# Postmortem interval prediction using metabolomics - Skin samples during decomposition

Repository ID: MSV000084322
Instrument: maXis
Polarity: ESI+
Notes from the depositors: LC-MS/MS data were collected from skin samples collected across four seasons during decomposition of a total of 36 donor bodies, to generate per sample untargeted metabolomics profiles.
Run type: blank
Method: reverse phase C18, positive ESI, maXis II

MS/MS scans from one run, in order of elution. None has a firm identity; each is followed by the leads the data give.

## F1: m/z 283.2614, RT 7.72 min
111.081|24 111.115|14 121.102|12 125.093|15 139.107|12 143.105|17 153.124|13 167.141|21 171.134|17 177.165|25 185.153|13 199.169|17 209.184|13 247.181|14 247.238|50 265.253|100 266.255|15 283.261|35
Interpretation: The ion is C18H35O2+.

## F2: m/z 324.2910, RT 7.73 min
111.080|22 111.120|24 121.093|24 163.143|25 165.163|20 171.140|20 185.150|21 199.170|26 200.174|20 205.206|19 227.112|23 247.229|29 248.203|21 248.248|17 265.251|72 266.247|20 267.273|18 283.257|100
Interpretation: Tentative composition C20H38NO2+. This scan alone may not settle the call. Some main peaks are unassigned, so the spectrum may be mixed.

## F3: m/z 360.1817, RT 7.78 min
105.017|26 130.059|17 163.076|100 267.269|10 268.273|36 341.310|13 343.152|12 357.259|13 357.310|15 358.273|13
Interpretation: [M+NH4]+ of C20H22O5; probably Di(propylene glycol) dibenzoate, CC(COCC(C)OC(=O)c1ccccc1)OC(=O)c1ccccc1 or a near isomer. Class: Benzene and substituted derivatives. This scan alone may not settle the call. (p = 0.79).
Candidates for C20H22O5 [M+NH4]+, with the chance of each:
- Di(propylene glycol) dibenzoate, CC(COCC(C)OC(=O)c1ccccc1)OC(=O)c1ccccc1 0.46
- 2-(2-benzoyloxypropoxy)propyl benzoate, CC(COC(=O)c1ccccc1)OCC(C)OC(=O)c1ccccc1 0.19
- 2-(1-benzoyloxypropan-2-yloxy)propyl benzoate, CC(COC(=O)c1ccccc1)OC(C)COC(=O)c1ccccc1 0.09
- 3-(3-benzoyloxypropoxy)propyl benzoate, O=C(OCCCOCCCOC(=O)c1ccccc1)c1ccccc1 0.08
- not listed 0.18
Peaks:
- 343.152 C20H23O5+ (loss of NH3)
- 163.076 C10H11O2+
- 105.017 C3H5O4+

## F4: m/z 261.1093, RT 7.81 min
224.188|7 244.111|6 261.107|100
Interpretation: Tentative composition C13H18NaO4+. This ion alone may not settle the call.

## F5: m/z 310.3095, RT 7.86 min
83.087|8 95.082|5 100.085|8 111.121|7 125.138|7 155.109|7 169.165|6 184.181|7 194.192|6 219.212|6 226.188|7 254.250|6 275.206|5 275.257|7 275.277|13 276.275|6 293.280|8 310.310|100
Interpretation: Tentative composition C20H40NO+. This scan alone may not settle the call.

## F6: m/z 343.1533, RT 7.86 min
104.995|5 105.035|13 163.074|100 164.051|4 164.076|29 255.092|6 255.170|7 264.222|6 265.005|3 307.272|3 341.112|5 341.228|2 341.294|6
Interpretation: [M+H]+ of C20H22O5; best candidate, uncertain: Di(propylene glycol) dibenzoate, CC(COCC(C)OC(=O)c1ccccc1)OC(=O)c1ccccc1. This scan alone may not settle the call. (p = 0.59).
Candidates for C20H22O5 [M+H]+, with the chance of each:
- Di(propylene glycol) dibenzoate, CC(COCC(C)OC(=O)c1ccccc1)OC(=O)c1ccccc1 0.59
- 2-(2-benzoyloxypropoxy)propyl benzoate, CC(COC(=O)c1ccccc1)OCC(C)OC(=O)c1ccccc1 0.04
- not listed 0.37
Peaks:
- 163.074 C10H11O2+
- 105.035 C7H5O+

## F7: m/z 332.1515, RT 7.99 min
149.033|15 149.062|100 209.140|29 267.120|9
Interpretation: The ion is C18H22NO5+. This scan alone may not settle the call. Some main peaks are unassigned, so the spectrum may be mixed.

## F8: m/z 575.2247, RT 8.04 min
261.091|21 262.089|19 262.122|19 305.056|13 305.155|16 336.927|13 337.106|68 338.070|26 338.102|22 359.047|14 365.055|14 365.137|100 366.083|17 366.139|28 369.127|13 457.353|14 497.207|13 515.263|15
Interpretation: Likely formula C31H36O9 ([M+Na]+, ion C31H36NaO9+). This scan alone may not settle the call. (p = 0.73).
Peaks:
- 369.127 C19H22NaO6+

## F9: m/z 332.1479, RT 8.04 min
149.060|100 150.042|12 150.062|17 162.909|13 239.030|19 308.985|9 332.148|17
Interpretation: Likely formula C18H18O5 ([M+NH4]+, ion C18H22NO5+). This scan alone may not settle the call. (p = 0.71).
Candidates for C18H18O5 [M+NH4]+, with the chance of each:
- Diethylene glycol dibenzoate, O=C(OCCOCCOC(=O)c1ccccc1)c1ccccc1 0.32
- not listed 0.68
Peaks:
- 332.148 C18H22NO5+ precursor
- 149.060 C9H9O2+

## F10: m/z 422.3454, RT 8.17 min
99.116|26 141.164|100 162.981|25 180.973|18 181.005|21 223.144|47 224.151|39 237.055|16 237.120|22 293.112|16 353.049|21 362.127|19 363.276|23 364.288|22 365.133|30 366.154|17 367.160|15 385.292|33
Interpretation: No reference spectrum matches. Formula candidates: C22H48NO6+ (score 0.11, explains 39%). Neutral losses: C3H9N to 363.276. Small ions: 141.164 C10H21+, 99.116 C7H15+.

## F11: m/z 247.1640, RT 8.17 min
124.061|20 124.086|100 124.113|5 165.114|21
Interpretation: The ion is C12H19N6+. This scan alone may not settle the call. (p = 0.90).
Peaks:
- 165.114 C8H13N4+ (loss of C4H6N2)
- 124.113 C8H14N+
- 124.086 C6H10N3+

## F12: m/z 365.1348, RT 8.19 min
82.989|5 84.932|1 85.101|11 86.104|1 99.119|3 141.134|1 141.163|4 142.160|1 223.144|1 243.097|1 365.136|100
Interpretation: [M+Na]+ of C20H22O5; best candidate, uncertain: Di(propylene glycol) dibenzoate, CC(COCC(C)OC(=O)c1ccccc1)OC(=O)c1ccccc1. This ion alone may not settle the call. (p = 0.56).
Peaks:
- 365.136 C20H22NaO5+ precursor
- 243.097 C13H16NaO3+
- 85.101 C6H13+

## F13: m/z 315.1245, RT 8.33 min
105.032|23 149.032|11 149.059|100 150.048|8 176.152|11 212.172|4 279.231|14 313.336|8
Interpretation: [M+H]+ of C18H18O5; probably Diethylene glycol dibenzoate, O=C(OCCOCCOC(=O)c1ccccc1)c1ccccc1 or a near isomer. Class: Benzene and substituted derivatives. (p = 0.87).
Candidates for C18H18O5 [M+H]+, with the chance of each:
- Diethylene glycol dibenzoate, O=C(OCCOCCOC(=O)c1ccccc1)c1ccccc1 0.43
- not listed 0.57
Peaks:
- 149.059 C9H9O2+
- 105.032 C7H5O+

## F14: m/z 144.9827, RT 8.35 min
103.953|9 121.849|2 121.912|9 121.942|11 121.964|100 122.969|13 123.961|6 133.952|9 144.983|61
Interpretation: Tentative composition C5H2N2NaS+. This scan alone may not settle the call. Some main peaks are unassigned, so the spectrum may be mixed.

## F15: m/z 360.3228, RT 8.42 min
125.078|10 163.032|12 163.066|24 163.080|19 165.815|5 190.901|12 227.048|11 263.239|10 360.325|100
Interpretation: Tentative composition C22H43NNaO+. This ion alone may not settle the call.
